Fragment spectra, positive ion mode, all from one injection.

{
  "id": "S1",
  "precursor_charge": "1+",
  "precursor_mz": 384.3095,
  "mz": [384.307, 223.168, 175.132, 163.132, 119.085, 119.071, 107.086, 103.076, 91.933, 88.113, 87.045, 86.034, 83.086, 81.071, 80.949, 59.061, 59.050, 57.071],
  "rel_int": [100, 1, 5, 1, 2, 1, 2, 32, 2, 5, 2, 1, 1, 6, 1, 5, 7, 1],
  "assignment": ["precursor", "", "C9H19O3+", "", "C9H11+", "", "C8H11+", "C5H11O2+", "", "C5H14N+", "C4H7O2+", "", "", "C6H9+", "", "", "C3H7O+", ""]
}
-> Tentatively CCCCCCCCCCCCN(CCOCCO)CCOCCO or a related isomer (C20H43NO4, [M+Na]+). Likely class: Organonitrogen compounds. This ion alone may not settle the call. (p = 0.50). tR 143 s.

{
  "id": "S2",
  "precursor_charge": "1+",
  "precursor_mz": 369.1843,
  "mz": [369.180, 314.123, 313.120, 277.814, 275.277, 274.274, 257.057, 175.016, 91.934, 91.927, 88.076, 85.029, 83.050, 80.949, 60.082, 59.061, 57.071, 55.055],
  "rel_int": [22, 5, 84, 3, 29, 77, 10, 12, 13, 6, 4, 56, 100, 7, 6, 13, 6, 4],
  "assignment": ["precursor", "", "C17H17N2O4+ (loss of C4H8)", "", "", "", "C13H9N2O4+ (loss of C8H16)", "", "", "", "", "C4H5O2+", "C5H7O+", "", "C3H10N+", "C2H7N2+", "C4H9+", "C4H7+"]
}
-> Tentative composition C21H25N2O4+. This scan alone may not settle the call. (p = 0.64). tR 144 s.

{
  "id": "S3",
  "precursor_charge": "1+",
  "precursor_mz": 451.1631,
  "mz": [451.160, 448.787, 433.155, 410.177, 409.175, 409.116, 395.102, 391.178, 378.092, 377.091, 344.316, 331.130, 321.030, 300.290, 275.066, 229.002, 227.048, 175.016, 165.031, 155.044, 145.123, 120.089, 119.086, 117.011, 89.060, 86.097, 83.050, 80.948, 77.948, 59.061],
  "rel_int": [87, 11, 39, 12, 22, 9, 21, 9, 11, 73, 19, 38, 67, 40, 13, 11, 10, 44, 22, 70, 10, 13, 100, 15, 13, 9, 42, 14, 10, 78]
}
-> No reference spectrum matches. Formula candidates: C21H28N2O7P+, score 0.42. Neutral losses: H2O to 433.155, C4H8 to 395.102. Fragments with one fitting formula: 119.086 C9H11+, 89.060 C4H9O2+, 86.097 C5H12N+, 59.061 C2H7N2+. tR 145 s.

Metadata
Organism: Homo sapiens
Acquired on: Q-Exactive
Preparation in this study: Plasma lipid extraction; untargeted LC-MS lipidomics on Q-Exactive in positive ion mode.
Clinical group: early-stage lung cancer
Material: plasma
Method: positive mode LC-MS, Q-Exactive
Study: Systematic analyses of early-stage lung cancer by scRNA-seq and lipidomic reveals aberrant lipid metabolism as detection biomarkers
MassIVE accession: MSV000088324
